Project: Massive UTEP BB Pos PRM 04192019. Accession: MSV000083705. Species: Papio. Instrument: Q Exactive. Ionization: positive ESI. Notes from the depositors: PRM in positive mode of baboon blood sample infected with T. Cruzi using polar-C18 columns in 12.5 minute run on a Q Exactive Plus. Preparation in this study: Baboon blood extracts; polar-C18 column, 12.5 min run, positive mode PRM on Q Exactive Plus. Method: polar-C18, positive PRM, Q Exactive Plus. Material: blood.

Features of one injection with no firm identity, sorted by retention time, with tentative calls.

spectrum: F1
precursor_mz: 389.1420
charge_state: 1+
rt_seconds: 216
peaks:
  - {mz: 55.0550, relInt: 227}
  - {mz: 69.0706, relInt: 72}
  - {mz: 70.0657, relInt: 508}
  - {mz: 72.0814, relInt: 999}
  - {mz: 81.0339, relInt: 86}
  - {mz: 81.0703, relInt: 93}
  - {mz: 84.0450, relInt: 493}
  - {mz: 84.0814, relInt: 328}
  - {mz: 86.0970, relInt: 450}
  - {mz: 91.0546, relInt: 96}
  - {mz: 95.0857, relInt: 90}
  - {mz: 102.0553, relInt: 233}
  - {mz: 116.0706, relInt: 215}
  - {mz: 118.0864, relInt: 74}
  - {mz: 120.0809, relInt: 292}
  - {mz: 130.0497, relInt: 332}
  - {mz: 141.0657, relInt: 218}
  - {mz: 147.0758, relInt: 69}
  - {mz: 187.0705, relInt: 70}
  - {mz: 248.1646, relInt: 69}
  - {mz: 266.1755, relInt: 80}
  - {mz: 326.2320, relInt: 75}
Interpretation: By mass alone: 147.0758 C5H11N2O3+, 120.0809 C8H10N+, 118.0864 C5H12NO2+, 116.0706 C5H10NO2+, 102.0553 C4H8NO2+, 95.0857 C7H11+, 91.0546 C7H7+, 86.0970 C5H12N+, 84.0814 C5H10N+, 84.0450 C4H6NO+, 81.0703 C6H9+, 72.0814 C4H10N+, 70.0657 C4H8N+, 69.0706 C5H9+, 55.0550 C4H7+. Commonly read as 120.0809 (phenylalanine immonium), 86.0970 (leucine or isoleucine immonium), 84.0814 (lysine or pipecolate immonium), though other structures fit. Formula: undetermined. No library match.

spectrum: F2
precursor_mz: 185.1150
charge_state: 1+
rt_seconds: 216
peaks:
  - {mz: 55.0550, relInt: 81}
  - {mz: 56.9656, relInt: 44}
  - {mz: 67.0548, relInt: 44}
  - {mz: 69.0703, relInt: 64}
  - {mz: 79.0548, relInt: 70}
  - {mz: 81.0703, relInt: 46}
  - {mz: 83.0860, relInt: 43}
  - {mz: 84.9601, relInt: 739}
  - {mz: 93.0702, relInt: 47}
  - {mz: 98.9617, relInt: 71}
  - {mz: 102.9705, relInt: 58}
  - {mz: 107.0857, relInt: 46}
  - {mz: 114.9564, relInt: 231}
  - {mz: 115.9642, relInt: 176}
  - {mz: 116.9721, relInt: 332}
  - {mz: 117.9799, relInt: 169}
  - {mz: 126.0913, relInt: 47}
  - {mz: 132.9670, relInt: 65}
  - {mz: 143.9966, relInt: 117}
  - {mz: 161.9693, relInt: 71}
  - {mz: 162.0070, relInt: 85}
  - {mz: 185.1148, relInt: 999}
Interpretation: Likely inorganic or metal-containing ion. This scan alone may not settle the call.

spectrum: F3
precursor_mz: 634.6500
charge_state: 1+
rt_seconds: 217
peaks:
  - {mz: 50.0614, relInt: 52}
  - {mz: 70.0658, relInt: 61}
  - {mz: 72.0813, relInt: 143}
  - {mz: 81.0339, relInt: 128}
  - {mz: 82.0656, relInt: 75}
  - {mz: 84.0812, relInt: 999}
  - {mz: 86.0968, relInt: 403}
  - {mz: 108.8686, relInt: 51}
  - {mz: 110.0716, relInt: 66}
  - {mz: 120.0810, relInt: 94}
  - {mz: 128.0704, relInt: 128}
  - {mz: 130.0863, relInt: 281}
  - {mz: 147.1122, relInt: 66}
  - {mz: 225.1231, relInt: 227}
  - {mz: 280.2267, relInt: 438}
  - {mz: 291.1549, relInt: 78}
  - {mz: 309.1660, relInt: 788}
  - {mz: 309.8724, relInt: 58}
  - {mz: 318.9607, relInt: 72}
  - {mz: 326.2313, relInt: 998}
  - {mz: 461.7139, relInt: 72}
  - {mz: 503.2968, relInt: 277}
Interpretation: Ion formula probably C42H84NO2+.
